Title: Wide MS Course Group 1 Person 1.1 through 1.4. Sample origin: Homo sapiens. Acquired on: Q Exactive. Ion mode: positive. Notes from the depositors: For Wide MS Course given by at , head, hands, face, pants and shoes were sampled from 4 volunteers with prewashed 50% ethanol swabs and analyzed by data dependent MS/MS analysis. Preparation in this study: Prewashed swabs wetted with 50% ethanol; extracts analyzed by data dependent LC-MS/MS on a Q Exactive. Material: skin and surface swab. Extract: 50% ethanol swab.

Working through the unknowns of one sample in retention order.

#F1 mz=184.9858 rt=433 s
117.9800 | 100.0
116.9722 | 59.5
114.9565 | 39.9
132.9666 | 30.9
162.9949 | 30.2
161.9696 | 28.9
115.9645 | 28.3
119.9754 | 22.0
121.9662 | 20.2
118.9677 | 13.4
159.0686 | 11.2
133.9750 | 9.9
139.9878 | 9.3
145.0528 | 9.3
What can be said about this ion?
Likely inorganic or metal-containing ion. (p = 0.80)

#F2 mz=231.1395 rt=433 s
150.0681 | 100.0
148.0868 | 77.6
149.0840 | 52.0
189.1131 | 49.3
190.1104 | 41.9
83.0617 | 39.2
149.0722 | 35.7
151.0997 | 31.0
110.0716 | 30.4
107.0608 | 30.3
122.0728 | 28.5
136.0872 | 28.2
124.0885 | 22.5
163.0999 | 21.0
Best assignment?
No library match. No confident formula. Small ions: 110.0716 C5H8N3+.

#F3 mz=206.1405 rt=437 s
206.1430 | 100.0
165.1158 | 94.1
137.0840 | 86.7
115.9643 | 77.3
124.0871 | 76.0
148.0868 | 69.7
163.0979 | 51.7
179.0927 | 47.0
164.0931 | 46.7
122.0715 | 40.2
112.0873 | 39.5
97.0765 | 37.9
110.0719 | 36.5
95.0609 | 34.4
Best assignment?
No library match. No confident formula. Precursor loses C3H6 to 164.0931. Small ions: 163.0979 C8H11N4+, 148.0868 C8H10N3+, 124.0871 C6H10N3+.

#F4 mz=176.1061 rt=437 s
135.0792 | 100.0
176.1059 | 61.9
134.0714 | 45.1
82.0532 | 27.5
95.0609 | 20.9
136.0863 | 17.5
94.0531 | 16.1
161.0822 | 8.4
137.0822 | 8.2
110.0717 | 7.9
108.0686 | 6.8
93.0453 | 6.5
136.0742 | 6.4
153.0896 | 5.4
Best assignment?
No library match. No confident formula. Small ions: 161.0822 C8H9N4+, 137.0822 C6H9N4+, 134.0714 C7H8N3+.

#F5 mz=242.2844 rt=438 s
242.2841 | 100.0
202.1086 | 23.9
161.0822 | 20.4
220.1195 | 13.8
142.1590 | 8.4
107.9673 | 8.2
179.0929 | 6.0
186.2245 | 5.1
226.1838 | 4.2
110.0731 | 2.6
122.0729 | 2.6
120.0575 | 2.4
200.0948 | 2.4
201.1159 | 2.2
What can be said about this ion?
Ion formula probably C16H36N+.

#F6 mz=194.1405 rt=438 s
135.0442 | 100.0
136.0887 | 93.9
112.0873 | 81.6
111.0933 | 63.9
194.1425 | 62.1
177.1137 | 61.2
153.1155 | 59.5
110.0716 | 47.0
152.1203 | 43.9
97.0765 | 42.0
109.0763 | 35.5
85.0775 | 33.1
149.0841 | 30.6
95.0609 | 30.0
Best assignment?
The ion is C9H16N5+. A better scan would help confirm this.

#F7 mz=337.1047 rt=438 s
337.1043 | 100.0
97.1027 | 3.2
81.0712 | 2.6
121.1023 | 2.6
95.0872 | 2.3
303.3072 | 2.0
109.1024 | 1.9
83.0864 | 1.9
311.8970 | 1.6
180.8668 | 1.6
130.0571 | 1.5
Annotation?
Ion formula probably C18H18NaO5+.

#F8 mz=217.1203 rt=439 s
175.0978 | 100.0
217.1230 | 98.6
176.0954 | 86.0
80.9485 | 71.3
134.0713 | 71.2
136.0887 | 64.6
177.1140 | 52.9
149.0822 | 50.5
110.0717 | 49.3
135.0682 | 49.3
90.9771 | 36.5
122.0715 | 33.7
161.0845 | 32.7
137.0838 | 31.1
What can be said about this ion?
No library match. No confident formula. Small ions: 149.0822 C7H9N4+, 134.0713 C7H8N3+, 110.0717 C5H8N3+.

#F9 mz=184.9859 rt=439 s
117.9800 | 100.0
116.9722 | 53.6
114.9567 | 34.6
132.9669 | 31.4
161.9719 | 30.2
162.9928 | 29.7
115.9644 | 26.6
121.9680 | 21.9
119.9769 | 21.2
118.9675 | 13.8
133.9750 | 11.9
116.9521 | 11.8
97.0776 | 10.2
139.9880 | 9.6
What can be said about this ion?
Likely inorganic or metal-containing ion. (p = 0.80)

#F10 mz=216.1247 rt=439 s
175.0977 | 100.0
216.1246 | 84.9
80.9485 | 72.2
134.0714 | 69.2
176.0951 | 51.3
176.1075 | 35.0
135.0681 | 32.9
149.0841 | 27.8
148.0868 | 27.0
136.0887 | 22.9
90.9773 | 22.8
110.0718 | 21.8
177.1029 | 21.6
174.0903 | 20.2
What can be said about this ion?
Ion formula probably C11H14N5+. Another ion of the same compound would help confirm this.

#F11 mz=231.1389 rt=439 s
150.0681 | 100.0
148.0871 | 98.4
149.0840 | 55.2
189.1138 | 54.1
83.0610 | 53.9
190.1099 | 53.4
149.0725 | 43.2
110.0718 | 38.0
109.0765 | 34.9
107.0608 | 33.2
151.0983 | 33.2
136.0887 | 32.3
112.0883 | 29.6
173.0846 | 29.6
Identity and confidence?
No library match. No confident formula. Small ions: 109.0765 C6H9N2+, 83.0610 C4H7N2+.

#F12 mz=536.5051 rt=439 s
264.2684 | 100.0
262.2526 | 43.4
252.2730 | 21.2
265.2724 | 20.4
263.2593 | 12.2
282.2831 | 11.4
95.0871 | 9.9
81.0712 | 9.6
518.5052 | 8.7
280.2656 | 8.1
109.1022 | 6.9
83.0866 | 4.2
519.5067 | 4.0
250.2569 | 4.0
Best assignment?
Ion formula probably C34H66NO3+. Another ion of the same compound would help confirm this. (p = 0.72)

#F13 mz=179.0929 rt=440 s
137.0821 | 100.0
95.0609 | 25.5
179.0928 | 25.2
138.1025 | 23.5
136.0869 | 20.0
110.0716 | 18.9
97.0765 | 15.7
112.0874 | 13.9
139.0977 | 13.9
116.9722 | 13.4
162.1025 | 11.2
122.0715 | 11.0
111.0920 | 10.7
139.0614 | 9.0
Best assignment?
Main product ions: 137.0821 C6H9N4+, 136.0869 C7H10N3+, 112.0874 C5H10N3+, 110.0716 C5H8N3+, 97.0765 C5H9N2+, 95.0609 C5H7N2+. Ion C8H11N4O+, likely [M+H]+ of C8H10N4O; structure open. (p = 0.83)

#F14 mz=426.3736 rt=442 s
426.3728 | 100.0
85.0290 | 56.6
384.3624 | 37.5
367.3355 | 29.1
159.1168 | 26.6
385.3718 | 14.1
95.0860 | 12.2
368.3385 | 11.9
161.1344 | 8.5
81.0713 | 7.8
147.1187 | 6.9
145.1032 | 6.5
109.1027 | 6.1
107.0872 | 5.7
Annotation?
Ion formula probably C29H48NO+. A better scan would help confirm this. (p = 0.70)

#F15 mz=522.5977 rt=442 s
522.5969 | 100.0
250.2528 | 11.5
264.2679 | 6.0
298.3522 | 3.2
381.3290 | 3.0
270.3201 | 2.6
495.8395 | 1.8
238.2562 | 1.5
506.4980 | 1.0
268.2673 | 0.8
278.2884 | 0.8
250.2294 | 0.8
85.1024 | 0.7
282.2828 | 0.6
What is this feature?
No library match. Tentative formulas, best first: C36H76N+ 0.22.

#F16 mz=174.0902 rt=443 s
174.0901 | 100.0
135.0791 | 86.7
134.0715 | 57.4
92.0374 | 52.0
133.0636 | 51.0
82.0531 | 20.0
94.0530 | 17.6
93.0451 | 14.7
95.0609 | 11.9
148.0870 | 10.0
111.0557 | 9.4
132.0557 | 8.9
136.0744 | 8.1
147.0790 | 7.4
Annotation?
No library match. No confident formula. Small ions: 134.0715 C7H8N3+, 132.0557 C7H6N3+.

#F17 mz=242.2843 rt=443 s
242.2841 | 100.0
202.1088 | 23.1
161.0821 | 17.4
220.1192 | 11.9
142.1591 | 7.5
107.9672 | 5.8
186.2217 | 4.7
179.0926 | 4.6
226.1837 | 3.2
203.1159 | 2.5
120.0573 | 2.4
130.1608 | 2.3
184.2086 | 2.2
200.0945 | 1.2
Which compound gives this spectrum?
Fragment formulas: 186.2217 C12H28N+, 142.1591 C9H20N+. Ion formula probably C16H36N+.

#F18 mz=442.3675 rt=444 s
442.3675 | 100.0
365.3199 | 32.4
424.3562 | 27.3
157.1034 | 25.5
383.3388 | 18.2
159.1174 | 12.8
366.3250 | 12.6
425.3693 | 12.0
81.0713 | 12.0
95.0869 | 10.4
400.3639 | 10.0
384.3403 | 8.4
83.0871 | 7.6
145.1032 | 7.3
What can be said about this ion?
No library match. No confident formula. Small ions: 159.1174 C12H15+.

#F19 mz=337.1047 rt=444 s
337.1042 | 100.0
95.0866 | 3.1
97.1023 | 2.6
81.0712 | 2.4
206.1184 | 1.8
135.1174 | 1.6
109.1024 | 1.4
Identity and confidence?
Ion formula probably C18H18NaO5+. (p = 0.51)

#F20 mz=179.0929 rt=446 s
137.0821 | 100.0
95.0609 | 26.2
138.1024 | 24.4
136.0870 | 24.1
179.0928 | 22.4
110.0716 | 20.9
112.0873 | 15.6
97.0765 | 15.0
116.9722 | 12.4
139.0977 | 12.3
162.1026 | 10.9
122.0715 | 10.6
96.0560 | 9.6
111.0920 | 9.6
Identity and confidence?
Main product ions: 137.0821 C6H9N4+, 136.0870 C7H10N3+, 110.0716 C5H8N3+, 95.0609 C5H7N2+. Ion C8H11N4O+, likely [M+H]+ of C8H10N4O; structure open. (p = 0.83)

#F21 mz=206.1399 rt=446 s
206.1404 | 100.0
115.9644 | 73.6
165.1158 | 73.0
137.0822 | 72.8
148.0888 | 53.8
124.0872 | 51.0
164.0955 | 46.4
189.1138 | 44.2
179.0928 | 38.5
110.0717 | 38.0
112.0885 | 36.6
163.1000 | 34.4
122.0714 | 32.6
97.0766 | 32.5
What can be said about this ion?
Ion formula probably C10H16N5+. Some main peaks are unassigned, so the spectrum may be mixed.

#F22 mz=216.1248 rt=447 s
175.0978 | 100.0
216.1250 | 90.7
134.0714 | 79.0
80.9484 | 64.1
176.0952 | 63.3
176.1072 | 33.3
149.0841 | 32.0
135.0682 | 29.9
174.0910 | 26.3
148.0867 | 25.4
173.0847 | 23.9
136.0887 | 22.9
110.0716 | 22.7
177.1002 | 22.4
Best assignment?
Ion formula probably C11H14N5+. Another ion of the same compound would help confirm this. Some main peaks are unassigned, so the spectrum may be mixed.

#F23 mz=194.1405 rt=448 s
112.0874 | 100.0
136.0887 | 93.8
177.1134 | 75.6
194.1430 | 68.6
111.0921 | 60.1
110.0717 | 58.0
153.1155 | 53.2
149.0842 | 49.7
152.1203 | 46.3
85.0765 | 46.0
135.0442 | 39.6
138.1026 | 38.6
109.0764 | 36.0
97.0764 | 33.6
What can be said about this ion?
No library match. No confident formula. Precursor loses NH3 to 177.1134. Small ions: 112.0874 C5H10N3+, 111.0921 C6H11N2+, 110.0717 C5H8N3+.

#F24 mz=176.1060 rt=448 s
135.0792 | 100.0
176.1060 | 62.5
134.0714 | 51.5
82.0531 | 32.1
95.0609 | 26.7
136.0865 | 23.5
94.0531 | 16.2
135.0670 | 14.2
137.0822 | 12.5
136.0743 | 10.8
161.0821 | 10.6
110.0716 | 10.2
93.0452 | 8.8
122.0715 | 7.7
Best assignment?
Ion formula probably C11H14NO+. A better scan would help confirm this.

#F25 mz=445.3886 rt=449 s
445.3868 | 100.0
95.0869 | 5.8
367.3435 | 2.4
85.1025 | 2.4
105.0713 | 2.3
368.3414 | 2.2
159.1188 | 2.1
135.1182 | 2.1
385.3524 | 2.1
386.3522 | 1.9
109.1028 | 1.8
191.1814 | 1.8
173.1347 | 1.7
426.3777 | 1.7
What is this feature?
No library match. No confident formula. Precursor loses C6H6 to 367.3435.

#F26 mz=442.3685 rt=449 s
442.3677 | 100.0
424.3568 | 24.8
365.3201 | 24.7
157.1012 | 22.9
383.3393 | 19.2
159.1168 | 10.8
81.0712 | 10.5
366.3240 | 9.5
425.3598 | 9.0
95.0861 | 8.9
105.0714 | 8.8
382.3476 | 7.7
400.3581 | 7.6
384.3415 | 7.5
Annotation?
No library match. Tentative formulas, best first: C29H48NO2+ 0.93. The first would be C29H47NO2 as [M+H]+. If C29H48NO2+: fragments: 424.3568 C29H46NO+, 382.3476 C27H44N+, 365.3201 C27H41+, 159.1168 C12H15+, 157.1012 C12H13+, 95.0861 C7H11+. Precursor loses C2H2O to 400.3581, C2H4O2 to 382.3476.

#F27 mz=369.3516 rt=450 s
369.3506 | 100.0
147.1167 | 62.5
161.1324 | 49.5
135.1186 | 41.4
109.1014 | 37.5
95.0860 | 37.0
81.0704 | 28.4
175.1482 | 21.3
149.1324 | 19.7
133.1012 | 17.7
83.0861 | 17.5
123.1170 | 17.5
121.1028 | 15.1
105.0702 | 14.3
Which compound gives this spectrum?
[M+H-2H2O]+ of C27H48O2; a weak lead is 5-beta-cholestan-3-beta,6-beta-diol, CC(C)CCCC(C)C1CCC2C3CC(O)C4CC(O)CCC4(C)C3CCC12C or something close to it. (p = 0.68).
Candidates, with the chance of each: Cholesterol, CC(C)CCCC(C)C1CCC2C3CC=C4CC(O)CCC4(C)C3CCC12C as [M+H-H2O]+: 0.30; 5-beta-cholestan-3-beta,6-beta-diol, CC(C)CCCC(C)C1CCC2C3CC(O)C4CC(O)CCC4(C)C3CCC12C as [M+H-2H2O]+: 0.05; not listed: 0.65

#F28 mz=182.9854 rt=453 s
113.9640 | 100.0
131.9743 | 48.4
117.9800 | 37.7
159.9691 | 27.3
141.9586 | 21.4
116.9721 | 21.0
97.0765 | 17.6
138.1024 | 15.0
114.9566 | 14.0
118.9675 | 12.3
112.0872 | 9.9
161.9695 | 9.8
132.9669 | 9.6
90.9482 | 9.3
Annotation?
Likely inorganic or metal-containing ion. (p = 0.80)

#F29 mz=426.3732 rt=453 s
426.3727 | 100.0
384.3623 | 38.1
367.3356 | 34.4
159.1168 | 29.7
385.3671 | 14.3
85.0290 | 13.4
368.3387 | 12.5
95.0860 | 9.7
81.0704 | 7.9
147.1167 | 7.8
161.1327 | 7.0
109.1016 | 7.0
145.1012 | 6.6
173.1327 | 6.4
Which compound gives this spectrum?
Ion formula probably C29H48NO+. Class: Steroids and steroid derivatives. (p = 0.76).
Candidates, with the chance of each: CC(=O)NC1CCC2(C)C(=CC=C3C2CCC2(C)C3CCC2C(C)CCCC(C)C)C1 as [M+H]+: 0.07; CC(=O)NC1CC2C3CCC(C(C)CCCC(C)C)C3(C)CCC2C2(C)CCC(O)CC12O as [M+H-2H2O]+: 0.04; not listed: 0.89
